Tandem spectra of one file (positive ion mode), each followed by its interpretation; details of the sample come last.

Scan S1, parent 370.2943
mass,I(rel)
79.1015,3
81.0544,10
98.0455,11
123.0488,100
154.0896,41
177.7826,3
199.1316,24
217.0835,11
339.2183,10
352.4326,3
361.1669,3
Best ion formula, uncertain: C21H40NO4+. Much of the strong signal is not assigned to this ion. RT 12.0 min.

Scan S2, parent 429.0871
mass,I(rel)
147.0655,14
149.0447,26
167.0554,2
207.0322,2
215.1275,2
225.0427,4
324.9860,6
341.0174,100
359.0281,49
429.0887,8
Reads as siloxane background ion. RT 11.8 min.

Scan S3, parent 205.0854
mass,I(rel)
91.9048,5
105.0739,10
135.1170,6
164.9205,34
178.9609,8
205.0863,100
Best ion formula, uncertain: C12H13O3+. This scan alone may not settle the call. RT 12.0 min.

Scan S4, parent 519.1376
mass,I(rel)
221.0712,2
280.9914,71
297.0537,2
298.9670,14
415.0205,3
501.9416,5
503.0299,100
Reads as siloxane background ion. This scan alone may not settle the call. RT 11.0 min.

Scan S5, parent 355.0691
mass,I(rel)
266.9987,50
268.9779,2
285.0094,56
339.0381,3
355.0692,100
Reads as siloxane background ion. RT 11.5 min.

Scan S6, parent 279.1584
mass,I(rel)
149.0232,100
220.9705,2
Ion C16H23O4+, likely [M+H]+ of C16H22O4; structure open. Class: Benzene and substituted derivatives. RT 11.2 min.
Chance of each structure for C16H22O4 [M+H]+: Diisobutyl phthalate, CC(C)COC(=O)c1ccccc1C(=O)OCC(C)C: 0.11; Octyl hydrogen phthalate, CCCCCCCCOC(=O)c1ccccc1C(=O)O: 0.07; Dibutyl phthalate, CCCCOC(=O)c1ccccc1C(=O)OCCCC: 0.07; other: 0.75

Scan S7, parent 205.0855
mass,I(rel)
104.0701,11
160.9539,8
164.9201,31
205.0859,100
Best ion formula, uncertain: C12H13O3+. This scan alone may not settle the call. RT 10.8 min.

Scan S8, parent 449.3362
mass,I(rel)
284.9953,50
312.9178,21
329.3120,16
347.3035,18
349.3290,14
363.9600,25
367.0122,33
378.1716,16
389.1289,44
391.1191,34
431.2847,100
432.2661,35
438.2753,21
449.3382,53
Best ion formula, uncertain: C26H45N2O4+. This scan alone may not settle the call. Much of the strong signal is not assigned to this ion. RT 10.9 min.

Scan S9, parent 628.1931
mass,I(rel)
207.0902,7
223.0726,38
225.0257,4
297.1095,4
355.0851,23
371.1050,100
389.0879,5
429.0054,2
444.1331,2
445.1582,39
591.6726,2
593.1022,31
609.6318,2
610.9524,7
Reads as siloxane background ion. This scan alone may not settle the call. RT 10.1 min.

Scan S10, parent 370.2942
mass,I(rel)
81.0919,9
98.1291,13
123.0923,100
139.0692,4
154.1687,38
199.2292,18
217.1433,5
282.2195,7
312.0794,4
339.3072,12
Best ion formula, uncertain: C21H40NO4+. This scan alone may not settle the call. Much of the strong signal is not assigned to this ion. RT 11.6 min.

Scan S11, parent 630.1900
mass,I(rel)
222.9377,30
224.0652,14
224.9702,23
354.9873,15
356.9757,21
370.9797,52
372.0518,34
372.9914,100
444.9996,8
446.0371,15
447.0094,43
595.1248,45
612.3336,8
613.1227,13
Ion C29H37BrN5O6+, likely [M+H]+ of C29H36BrN5O6; structure open. RT 10.0 min.

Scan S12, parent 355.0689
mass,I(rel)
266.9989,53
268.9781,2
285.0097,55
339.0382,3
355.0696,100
Reads as siloxane background ion. RT 10.0 min.

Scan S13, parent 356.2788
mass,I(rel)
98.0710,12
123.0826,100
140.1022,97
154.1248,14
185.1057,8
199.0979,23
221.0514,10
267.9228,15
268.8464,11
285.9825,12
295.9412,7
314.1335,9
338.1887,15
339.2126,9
Best ion formula, uncertain: C20H38NO4+. Much of the strong signal is not assigned to this ion. RT 10.4 min.

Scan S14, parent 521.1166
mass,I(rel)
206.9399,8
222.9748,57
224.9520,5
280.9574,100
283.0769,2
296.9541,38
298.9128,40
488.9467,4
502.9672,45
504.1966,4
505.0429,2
Reads as siloxane background ion. This scan alone may not settle the call. RT 12.1 min.

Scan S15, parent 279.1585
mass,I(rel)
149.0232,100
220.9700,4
Ion C16H23O4+, likely [M+H]+ of C16H22O4; structure open. RT 10.4 min.
Chance of each structure for C16H22O4 [M+H]+: Dibutyl phthalate, CCCCOC(=O)c1ccccc1C(=O)OCCCC: 0.30; Diisobutyl phthalate, CC(C)COC(=O)c1ccccc1C(=O)OCC(C)C: 0.11; MEHP, CCCCC(CC)COC(=O)c1ccccc1C(=O)O: 0.08; Octyl hydrogen phthalate, CCCCCCCCOC(=O)c1ccccc1C(=O)O: 0.05; other: 0.46

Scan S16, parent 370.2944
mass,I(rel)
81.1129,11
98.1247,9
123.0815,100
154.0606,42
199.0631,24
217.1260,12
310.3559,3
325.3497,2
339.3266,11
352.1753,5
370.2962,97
Best ion formula, uncertain: C21H40NO4+. This scan alone may not settle the call. RT 10.7 min.

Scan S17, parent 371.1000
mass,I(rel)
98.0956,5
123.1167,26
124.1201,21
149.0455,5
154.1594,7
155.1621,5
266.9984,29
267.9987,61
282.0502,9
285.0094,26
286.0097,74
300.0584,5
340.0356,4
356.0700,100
Reads as siloxane background ion. This scan alone may not settle the call. RT 10.1 min.

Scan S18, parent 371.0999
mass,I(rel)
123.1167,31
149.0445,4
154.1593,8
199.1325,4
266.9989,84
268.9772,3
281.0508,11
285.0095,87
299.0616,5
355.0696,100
Low-mass fragments fit 154.1593 C10H20N+, 123.1167 C9H15+. RT 11.7 min.

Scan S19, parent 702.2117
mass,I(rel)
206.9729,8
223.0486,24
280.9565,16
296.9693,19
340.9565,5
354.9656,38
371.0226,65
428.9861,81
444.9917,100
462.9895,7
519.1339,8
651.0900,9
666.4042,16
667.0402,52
Reads as siloxane background ion. This scan alone may not settle the call. RT 11.7 min.

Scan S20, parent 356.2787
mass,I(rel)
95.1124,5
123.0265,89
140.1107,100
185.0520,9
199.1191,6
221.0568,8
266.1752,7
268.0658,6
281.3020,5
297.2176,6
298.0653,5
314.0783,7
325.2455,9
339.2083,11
Best ion formula, uncertain: C20H38NO4+. Much of the strong signal is not assigned to this ion. RT 10.8 min.

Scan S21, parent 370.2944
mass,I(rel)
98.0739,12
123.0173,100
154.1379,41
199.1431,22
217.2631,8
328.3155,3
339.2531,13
Best ion formula, uncertain: C21H40NO4+. This scan alone may not settle the call. Much of the strong signal is not assigned to this ion. RT 10.4 min.

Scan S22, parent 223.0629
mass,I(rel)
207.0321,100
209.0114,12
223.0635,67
Reads as siloxane background ion. This scan alone may not settle the call. RT 10.1 min.

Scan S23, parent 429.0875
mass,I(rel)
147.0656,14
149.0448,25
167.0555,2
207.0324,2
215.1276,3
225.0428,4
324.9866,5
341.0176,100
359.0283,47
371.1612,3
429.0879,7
Reads as siloxane background ion. RT 10.2 min.

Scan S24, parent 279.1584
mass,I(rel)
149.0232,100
Ion C16H23O4+, likely [M+H]+ of C16H22O4; structure open. Class: Benzene and substituted derivatives. RT 11.6 min.
Chance of each structure for C16H22O4 [M+H]+: Diisobutyl phthalate, CC(C)COC(=O)c1ccccc1C(=O)OCC(C)C: 0.26; Octyl hydrogen phthalate, CCCCCCCCOC(=O)c1ccccc1C(=O)O: 0.06; Dibutyl phthalate, CCCCOC(=O)c1ccccc1C(=O)OCCCC: 0.06; other: 0.62

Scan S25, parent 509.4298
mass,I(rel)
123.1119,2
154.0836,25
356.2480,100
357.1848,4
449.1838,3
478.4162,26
Best ion formula, uncertain: C30H57N2O4+. This scan alone may not settle the call. RT 11.0 min.

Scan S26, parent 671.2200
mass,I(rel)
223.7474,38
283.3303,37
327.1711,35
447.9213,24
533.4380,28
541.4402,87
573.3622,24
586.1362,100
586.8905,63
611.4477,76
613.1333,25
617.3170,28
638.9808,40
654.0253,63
Best ion formula, uncertain: C31H40BrN6O6+. This ion alone may not settle the call. RT 10.0 min.

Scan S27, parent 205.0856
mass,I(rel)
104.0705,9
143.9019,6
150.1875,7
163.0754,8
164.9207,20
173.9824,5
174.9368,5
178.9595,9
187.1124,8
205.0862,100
Composition C12H13O3+; not identified further. This scan alone may not settle the call. RT 11.2 min.

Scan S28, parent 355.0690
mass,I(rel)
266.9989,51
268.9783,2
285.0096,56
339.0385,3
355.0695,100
Reads as siloxane background ion. RT 11.0 min.

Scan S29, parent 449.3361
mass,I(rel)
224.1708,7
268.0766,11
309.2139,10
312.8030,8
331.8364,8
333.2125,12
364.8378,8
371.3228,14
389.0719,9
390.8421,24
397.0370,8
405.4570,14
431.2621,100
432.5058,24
Best ion formula, uncertain: C26H45N2O4+. This scan alone may not settle the call. Much of the strong signal is not assigned to this ion. RT 11.3 min.

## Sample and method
MS platform: LTQ Velos ETD
Method: LC-MS/MS lipidomics positive mode
Run type: blank
Title: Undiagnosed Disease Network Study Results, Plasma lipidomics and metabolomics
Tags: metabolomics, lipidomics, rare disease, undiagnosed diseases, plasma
